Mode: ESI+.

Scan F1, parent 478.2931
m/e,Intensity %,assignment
81.073,2.4,
86.096,7.5,
104.108,36.3,C5H14NO+
125.000,6.2,C2H6O4P+
160.087,2.0,
166.065,2.3,
166.095,1.8,
184.074,100.0,C5H15NO4P+
185.075,4.0,
258.117,2.2,
337.274,31.7,
338.278,5.7,
405.243,3.7,
464.316,12.5,
Result: Ion formula C23H45NO7P+; adduct and structure open. This scan alone may not settle the call. Confidence 0.96. Elutes at 8.0 min.

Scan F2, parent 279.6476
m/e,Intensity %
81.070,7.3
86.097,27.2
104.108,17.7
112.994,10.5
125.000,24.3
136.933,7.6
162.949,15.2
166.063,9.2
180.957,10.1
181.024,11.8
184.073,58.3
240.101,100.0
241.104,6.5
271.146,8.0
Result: Formula: undetermined. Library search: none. Elutes at 8.0 min.

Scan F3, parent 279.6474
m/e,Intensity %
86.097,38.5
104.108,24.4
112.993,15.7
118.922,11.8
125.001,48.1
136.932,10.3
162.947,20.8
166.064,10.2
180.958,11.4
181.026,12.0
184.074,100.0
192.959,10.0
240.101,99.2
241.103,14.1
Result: Formula: undetermined. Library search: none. Elutes at 8.0 min.

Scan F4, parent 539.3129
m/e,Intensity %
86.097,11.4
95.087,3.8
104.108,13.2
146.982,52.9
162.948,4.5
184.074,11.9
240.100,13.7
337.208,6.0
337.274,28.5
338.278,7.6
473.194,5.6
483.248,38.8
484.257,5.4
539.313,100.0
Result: Small ions: 104.108 C5H14NO+, 95.087 C7H11+, 86.097 C5H12N+. Formula: undetermined. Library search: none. Elutes at 8.0 min.

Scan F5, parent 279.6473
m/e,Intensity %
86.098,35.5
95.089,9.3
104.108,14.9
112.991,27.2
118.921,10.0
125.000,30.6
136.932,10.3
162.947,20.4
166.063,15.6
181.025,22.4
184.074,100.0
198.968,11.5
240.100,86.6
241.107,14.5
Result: Formula: undetermined. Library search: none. Elutes at 8.0 min.

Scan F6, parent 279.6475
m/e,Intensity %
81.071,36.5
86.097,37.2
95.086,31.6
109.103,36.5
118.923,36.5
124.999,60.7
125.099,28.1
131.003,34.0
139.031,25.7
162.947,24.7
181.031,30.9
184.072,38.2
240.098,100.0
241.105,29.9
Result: Formula: undetermined. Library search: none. Elutes at 8.0 min.

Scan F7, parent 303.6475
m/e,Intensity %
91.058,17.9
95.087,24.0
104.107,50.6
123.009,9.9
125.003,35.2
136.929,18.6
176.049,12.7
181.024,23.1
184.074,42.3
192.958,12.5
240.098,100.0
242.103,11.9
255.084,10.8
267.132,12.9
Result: Small ions: 95.087 C7H11+. Formula: undetermined. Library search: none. Elutes at 8.1 min.

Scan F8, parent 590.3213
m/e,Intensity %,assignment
79.054,7.4,C6H7+
86.096,15.9,C5H12N+
93.068,7.5,
105.071,7.7,C8H9+
125.003,7.7,
146.983,48.9,C2H5NaO4P+
184.072,15.0,
385.279,19.9,C28H35N+•
407.254,11.5,
531.248,52.6,
532.246,10.7,C26H40NNaO7P+ loss of C4H10
587.317,13.1,
588.312,7.4,
590.325,100.0,precursor
Result: Tentative composition C30H50NNaO7P+. Confidence 0.73. Elutes at 8.1 min.

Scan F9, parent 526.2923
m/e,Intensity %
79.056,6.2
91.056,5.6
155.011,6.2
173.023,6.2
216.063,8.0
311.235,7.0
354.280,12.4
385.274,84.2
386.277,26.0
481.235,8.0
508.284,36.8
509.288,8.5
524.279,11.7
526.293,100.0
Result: Ion formula C27H45NO7P+; adduct and structure open. Elutes at 8.1 min.

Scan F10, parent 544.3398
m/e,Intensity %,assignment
104.108,18.1,C5H14NO+
125.000,8.1,C2H6O4P+
136.931,3.6,
146.983,4.6,
184.074,100.0,C5H15NO4P+
185.076,11.3,
361.275,3.9,
483.245,17.6,
484.255,5.3,
503.185,11.3,
504.190,4.7,
521.191,5.2,
542.324,29.9,
544.340,29.0,precursor
Result: Probably LPC 20:4, C28H50NO7P, as [M+H]+. Confidence 0.70. Elutes at 8.1 min.

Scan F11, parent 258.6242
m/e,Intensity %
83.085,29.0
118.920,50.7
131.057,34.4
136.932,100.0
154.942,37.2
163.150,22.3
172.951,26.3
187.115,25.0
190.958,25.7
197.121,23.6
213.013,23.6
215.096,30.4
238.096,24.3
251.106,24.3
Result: Likely inorganic or metal-containing ion. This scan alone may not settle the call. Confidence 0.78. Elutes at 8.1 min.

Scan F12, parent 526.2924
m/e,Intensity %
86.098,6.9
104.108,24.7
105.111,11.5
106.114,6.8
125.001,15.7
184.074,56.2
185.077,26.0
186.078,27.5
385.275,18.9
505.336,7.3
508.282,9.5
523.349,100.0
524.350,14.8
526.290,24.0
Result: Tentative composition C27H45NO7P+. Elutes at 8.1 min.

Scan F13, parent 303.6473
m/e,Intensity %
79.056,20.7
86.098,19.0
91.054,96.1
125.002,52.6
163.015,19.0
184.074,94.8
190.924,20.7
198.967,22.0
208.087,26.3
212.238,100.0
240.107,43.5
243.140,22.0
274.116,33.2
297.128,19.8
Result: Small ions: 91.054 C7H7+. Formula: undetermined. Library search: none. Elutes at 8.2 min.

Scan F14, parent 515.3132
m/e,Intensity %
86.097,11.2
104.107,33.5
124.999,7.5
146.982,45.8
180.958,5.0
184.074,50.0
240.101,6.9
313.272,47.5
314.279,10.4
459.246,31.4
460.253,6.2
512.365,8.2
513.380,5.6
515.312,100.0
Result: Small ions: 104.107 C5H14NO+, 86.097 C5H12N+. Formula: undetermined. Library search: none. Elutes at 8.3 min.

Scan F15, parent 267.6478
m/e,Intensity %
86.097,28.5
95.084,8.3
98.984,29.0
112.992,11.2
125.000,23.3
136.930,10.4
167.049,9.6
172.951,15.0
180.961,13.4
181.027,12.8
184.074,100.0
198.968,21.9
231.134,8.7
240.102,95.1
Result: Formula: undetermined. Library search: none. Elutes at 8.3 min.

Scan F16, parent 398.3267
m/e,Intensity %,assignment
85.029,40.8,C4H5O2+
86.034,2.3,
104.107,1.6,C5H14NO+
119.087,1.1,
123.121,1.2,
124.122,1.0,
144.102,5.0,C7H14NO2+
153.127,1.3,
219.209,2.0,
296.296,25.9,C19H38NO+
297.297,3.2,
339.251,4.2,
373.198,1.1,
398.326,100.0,precursor
Result: Ion formula C23H44NO4+; adduct and structure open. This scan alone may not settle the call. Confidence 0.98. Elutes at 8.3 min.

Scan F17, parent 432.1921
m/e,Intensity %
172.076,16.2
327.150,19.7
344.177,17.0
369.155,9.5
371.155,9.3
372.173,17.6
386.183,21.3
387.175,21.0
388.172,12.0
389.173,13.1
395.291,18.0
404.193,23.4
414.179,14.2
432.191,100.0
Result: Neutral losses: C2H4O2 to 372.173. Formula: undetermined. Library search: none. Elutes at 8.3 min.

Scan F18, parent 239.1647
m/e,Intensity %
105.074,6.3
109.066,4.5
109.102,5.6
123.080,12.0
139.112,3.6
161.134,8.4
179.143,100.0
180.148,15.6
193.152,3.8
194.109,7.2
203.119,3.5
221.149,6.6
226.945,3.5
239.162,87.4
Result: Small ions: 161.134 C12H17+, 109.102 C8H13+. Formula: undetermined. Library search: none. Elutes at 8.3 min.

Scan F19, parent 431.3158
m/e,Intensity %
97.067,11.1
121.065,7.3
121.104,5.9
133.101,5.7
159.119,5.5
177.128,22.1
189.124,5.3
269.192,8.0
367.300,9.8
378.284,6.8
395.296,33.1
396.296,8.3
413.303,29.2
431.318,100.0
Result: Ion formula C27H43O4+; adduct and structure open. This scan alone may not settle the call. Elutes at 8.3 min.

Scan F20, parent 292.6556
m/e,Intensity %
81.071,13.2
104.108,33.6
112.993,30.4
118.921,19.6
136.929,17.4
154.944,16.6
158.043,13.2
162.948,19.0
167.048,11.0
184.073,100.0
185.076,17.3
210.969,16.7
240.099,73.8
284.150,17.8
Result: Small ions: 81.071 C6H9+. Formula: undetermined. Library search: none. Elutes at 8.4 min.

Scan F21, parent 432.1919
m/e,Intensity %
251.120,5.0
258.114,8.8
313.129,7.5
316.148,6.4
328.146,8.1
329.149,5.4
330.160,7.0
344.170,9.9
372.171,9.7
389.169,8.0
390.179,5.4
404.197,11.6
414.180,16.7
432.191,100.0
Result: Neutral losses: C2H4O2 to 372.171. Formula: undetermined. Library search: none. Elutes at 8.4 min.

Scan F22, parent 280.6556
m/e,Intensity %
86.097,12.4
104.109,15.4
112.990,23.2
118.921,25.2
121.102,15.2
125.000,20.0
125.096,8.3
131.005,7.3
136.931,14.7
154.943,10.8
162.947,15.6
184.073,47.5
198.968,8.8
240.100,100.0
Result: Likely inorganic or metal-containing ion. This scan alone may not settle the call. Confidence 0.75. Elutes at 8.5 min.

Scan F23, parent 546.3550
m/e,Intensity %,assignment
86.097,7.6,C5H12N+
104.108,37.1,C5H14NO+
105.111,4.1,
125.001,11.2,C2H6O4P+
146.983,10.5,
166.065,2.0,
184.074,97.2,C5H15NO4P+
185.076,4.8,
339.289,6.5,
363.292,2.2,
485.264,7.9,
528.341,4.1,
544.338,32.1,
546.355,100.0,precursor
Result: Probably LPC 20:3, C28H52NO7P, as [M+H]+. Confidence 0.72. Elutes at 8.5 min.

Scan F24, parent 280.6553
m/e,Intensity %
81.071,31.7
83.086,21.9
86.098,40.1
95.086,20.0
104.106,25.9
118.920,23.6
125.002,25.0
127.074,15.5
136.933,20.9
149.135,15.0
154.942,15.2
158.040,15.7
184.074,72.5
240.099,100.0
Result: Likely inorganic or metal-containing ion. This scan alone may not settle the call. Confidence 0.78. Elutes at 8.5 min.

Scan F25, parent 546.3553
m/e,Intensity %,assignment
86.097,11.7,C5H12N+
104.108,42.5,C5H14NO+
105.111,2.6,
125.000,8.4,C2H6O4P+
146.982,8.1,
184.074,100.0,C5H15NO4P+
185.076,5.5,
258.109,3.4,
339.291,5.5,C21H39O3+
340.294,3.0,
485.263,5.9,
528.334,4.7,
544.339,22.6,
546.355,96.7,precursor
Result: Probably LPC 20:3, C28H52NO7P, as [M+H]+. Confidence 0.71. Elutes at 8.5 min.

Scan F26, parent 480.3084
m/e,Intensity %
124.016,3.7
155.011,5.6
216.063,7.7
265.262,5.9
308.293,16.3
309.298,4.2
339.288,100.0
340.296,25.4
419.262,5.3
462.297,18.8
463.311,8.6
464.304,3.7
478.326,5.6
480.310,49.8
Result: Ion formula C23H47NO7P+; adduct and structure open. This scan alone may not settle the call. Elutes at 8.5 min.

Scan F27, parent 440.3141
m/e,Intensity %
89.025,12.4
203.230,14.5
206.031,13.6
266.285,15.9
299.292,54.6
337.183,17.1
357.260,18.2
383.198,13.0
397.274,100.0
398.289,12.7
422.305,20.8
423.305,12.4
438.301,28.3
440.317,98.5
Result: Tentatively the lipid FA 18:1 amide of dopamine (C26H43NO3, [M+Na]+). Elutes at 8.5 min.

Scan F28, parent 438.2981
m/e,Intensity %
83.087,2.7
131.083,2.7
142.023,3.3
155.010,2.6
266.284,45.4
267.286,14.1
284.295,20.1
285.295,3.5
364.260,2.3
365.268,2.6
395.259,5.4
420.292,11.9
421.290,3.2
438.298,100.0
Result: Ion formula C21H45NO6P+; adduct and structure open. This scan alone may not settle the call. Elutes at 8.5 min.

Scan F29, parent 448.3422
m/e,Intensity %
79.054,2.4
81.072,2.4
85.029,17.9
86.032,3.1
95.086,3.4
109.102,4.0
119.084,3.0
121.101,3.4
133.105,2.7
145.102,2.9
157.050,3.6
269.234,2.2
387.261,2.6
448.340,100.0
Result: Ranked ion formulas (unconfirmed): C27H46NO4+ (score 0.73, explains 48%). The first would be C27H45NO4 as [M+H]+. Under C27H46NO4+: fragment formulas: 157.050 C7H9O4+, 145.102 C11H13+, 121.101 C9H13+, 109.102 C8H13+, 95.086 C7H11+, 85.029 C4H5O2+, 79.054 C6H7+. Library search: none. Elutes at 8.5 min.

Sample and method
Species: Mus musculus
MS platform: maXis 4G
Preparation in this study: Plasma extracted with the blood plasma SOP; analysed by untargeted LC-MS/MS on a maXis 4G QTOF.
This injection: group: germ-free mouse
Study: Nobel twin study blood plasma
Repository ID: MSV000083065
